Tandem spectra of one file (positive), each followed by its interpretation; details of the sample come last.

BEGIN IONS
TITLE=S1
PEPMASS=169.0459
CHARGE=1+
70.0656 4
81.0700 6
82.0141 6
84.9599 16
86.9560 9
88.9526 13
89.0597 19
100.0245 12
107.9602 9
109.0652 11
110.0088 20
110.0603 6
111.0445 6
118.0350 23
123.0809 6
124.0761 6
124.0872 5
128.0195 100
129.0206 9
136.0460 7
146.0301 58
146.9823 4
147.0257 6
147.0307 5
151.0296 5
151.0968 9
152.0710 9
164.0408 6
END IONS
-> Likely magnesium adduct ion: MgC5H9N2O3+. This scan alone may not settle the call. Estimated probability 0.91. RT 0.2 min.

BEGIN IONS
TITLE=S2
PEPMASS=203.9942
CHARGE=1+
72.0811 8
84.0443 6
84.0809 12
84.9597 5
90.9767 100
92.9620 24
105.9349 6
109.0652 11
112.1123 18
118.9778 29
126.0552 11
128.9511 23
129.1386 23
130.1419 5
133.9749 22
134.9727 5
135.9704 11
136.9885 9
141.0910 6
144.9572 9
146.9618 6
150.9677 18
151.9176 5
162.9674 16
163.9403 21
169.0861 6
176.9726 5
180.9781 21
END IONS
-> Likely inorganic or metal-containing ion. Estimated probability 0.80. RT 0.2 min.

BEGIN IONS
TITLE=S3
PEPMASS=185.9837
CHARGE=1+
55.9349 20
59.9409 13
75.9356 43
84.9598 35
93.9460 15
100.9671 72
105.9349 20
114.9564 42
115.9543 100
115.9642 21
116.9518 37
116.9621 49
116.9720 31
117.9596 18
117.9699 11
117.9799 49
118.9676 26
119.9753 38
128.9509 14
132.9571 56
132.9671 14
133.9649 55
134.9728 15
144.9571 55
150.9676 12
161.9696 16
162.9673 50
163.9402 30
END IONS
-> Likely inorganic or metal-containing ion. Estimated probability 0.80. RT 0.2 min.

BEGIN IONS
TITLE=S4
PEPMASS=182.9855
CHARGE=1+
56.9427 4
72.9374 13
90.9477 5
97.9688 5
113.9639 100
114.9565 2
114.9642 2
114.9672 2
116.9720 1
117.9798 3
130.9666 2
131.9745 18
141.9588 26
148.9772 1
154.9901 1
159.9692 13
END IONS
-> Likely inorganic or metal-containing ion. Estimated probability 0.80. RT 0.2 min.

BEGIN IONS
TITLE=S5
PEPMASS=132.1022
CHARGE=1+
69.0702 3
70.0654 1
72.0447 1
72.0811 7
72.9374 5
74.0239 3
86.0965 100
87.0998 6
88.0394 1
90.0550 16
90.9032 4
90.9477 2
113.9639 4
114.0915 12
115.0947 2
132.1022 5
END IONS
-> [M+H]+ of C6H13NO2; a weak lead is Leucine, CC(C)CC(N)C(=O)O or something close to it. Class: Carboxylic acids and derivatives. Estimated probability 0.53. RT 0.2 min.
Chance of each structure for C6H13NO2 [M+H]+: Leucine, CC(C)CC(N)C(=O)O, p=0.53; Isoleucine, CCC(C)C(N)C(=O)O, p=0.06; other, p=0.41
Annotated peaks: 72.0811 C4H10N+ (C2H4O2 lost); 86.0965 C5H12N+ (CH2O2 lost); 90.0550 C3H8NO2+ (C3H6 lost); 114.0915 C6H12NO+ (H2O lost); 132.1022 C6H14NO2+ (precursor)

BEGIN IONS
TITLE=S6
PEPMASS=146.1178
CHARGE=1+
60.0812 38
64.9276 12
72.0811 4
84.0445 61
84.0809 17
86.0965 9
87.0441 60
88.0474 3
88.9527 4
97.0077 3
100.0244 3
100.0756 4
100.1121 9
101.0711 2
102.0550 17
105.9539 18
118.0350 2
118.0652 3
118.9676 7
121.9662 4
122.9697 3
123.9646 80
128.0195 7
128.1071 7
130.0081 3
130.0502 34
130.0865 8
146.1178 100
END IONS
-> Ion formula C7H16NO2+; adduct and structure open. Estimated probability 1.00. RT 0.2 min.
Annotated peaks: 60.0812 C3H10N+ (C4H6O2 lost); 72.0811 C4H10N+ (C3H6O2 lost); 84.0445 C4H6NO+ (C3H10O lost); 84.0809 C5H10N+ (C2H6O2 lost); 86.0965 C5H12N+ (C2H4O2 lost); 87.0441 C4H7O2+ (C3H9N lost); 100.0756 C5H10NO+ (C2H6O lost); 100.1121 C6H14N+ (CH2O2 lost); 102.0550 C4H8NO2+ (C3H8 lost); 128.1071 C7H14NO+ (H2O lost); 130.0865 C6H12NO2+ (CH4 lost); 146.1178 C7H16NO2+ (precursor)

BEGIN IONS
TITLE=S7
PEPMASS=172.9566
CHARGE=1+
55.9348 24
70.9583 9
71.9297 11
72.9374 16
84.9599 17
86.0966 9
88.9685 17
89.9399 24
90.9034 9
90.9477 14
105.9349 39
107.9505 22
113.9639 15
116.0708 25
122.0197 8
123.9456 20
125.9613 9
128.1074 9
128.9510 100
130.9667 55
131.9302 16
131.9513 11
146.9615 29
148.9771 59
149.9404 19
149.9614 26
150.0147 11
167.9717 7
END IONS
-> Likely inorganic or metal-containing ion. Estimated probability 0.80. RT 0.3 min.

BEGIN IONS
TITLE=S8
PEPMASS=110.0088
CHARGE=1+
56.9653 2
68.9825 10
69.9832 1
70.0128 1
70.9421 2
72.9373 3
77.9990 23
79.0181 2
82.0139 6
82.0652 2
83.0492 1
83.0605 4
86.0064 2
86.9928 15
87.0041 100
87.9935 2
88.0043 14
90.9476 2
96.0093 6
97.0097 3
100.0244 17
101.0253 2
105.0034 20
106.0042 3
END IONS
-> Likely magnesium adduct ion: MgC3H4NO2+. Estimated probability 0.94. RT 0.3 min.

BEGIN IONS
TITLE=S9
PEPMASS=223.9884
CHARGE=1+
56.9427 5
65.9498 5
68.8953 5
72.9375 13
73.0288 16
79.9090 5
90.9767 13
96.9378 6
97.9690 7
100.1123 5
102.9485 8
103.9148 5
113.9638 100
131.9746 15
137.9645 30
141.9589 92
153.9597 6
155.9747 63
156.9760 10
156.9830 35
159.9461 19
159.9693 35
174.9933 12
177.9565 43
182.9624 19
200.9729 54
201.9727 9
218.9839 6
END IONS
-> Likely inorganic or metal-containing ion. Estimated probability 0.80. RT 0.3 min.

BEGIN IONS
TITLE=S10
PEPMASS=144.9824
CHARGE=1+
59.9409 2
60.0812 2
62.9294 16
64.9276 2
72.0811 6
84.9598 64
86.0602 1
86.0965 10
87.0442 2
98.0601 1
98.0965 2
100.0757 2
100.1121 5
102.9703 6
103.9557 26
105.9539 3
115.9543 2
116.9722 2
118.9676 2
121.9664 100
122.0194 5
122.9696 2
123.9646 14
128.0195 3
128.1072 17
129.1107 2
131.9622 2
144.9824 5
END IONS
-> Likely inorganic or metal-containing ion. Estimated probability 0.80. RT 0.3 min.

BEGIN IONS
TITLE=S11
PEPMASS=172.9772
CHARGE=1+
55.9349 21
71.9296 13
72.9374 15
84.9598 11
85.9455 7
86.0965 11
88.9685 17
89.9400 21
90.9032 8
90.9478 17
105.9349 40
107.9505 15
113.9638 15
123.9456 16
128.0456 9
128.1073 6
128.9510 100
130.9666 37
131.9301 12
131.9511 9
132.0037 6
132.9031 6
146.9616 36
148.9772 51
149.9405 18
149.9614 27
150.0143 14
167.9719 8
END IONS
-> Likely inorganic or metal-containing ion. Estimated probability 0.80. RT 0.3 min.

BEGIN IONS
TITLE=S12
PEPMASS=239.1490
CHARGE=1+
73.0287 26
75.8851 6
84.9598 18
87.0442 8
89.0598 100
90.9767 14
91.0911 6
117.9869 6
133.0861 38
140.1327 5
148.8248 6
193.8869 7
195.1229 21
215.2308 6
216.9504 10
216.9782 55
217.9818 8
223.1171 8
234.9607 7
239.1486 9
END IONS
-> [M+H]+ of C10H22O6; best candidate, uncertain: pentaethylene glycol, OCCOCCOCCOCCOCCO. Estimated probability 0.67. RT 0.3 min.
Chance of each structure for C10H22O6 [M+H]+: pentaethylene glycol, OCCOCCOCCOCCOCCO, p=0.67; 4-[2-[2-(2-hydroxyethoxy)ethoxy]ethoxy]butane-1,3-diol, OCCOCCOCCOCC(O)CCO, p=0.04; other, p=0.29
Annotated peaks: 73.0287 C3H5O2+; 87.0442 C4H7O2+; 89.0598 C4H9O2+; 133.0861 C6H13O3+; 195.1229 C8H19O5+ (C2H4O lost); 223.1171 C9H19O6+ (CH4 lost); 239.1486 C10H23O6+ (precursor)

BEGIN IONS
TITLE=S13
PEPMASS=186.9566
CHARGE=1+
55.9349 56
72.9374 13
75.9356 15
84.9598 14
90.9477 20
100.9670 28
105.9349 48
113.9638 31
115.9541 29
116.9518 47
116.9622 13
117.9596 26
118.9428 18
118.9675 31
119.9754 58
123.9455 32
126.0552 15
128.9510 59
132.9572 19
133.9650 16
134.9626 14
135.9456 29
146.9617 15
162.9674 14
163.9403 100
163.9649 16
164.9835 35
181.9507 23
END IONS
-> Likely inorganic or metal-containing ion. Estimated probability 0.80. RT 0.3 min.

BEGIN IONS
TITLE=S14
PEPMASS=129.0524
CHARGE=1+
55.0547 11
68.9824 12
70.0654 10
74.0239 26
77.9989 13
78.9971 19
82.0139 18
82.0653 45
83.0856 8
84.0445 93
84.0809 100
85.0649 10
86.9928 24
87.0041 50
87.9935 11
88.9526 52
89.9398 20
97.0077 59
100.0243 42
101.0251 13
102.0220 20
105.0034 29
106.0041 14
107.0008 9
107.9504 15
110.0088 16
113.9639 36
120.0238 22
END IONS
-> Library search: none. No formula scored well. RT 0.3 min.

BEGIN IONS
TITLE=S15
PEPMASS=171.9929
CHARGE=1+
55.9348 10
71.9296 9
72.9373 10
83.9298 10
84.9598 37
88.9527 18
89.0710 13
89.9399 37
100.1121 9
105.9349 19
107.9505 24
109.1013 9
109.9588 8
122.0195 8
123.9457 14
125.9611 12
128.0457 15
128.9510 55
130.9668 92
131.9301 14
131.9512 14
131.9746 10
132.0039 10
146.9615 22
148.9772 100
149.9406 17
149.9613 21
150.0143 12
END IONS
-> Likely inorganic or metal-containing ion. Estimated probability 0.65. RT 0.3 min.

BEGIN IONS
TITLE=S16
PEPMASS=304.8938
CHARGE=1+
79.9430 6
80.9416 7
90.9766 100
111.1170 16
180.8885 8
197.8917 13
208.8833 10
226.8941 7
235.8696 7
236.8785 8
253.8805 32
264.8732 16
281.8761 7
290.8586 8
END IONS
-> Likely inorganic or metal-containing ion. Estimated probability 0.80. RT 0.3 min.

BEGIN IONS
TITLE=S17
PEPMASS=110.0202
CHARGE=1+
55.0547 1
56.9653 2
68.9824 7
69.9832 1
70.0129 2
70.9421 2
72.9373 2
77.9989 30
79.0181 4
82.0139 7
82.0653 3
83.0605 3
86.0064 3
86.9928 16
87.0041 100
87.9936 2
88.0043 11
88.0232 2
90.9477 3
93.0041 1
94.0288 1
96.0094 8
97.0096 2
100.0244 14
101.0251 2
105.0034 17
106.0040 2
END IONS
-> Likely magnesium adduct ion: MgC2H4N3O+. Estimated probability 0.65. RT 0.3 min.

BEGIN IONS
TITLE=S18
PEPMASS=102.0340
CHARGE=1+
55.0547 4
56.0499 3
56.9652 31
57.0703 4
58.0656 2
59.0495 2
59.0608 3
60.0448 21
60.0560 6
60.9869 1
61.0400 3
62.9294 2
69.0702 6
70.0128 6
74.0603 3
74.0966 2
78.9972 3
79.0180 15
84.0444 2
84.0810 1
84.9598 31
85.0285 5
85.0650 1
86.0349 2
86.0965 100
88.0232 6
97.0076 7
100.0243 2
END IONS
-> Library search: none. No formula scored well. RT 0.3 min.

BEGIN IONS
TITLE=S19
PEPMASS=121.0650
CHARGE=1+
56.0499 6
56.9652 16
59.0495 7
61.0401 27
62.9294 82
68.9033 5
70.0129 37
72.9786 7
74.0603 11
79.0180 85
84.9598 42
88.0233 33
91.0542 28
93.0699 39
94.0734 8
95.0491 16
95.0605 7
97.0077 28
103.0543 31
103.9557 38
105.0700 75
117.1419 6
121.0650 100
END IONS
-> Ion formula C8H9O+; adduct and structure open. RT 0.4 min.

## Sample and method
MS platform: Q Exactive
Sample: blank or medium control
Study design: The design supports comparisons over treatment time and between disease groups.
Title: Untargeted Metabolomics Samples UCSD
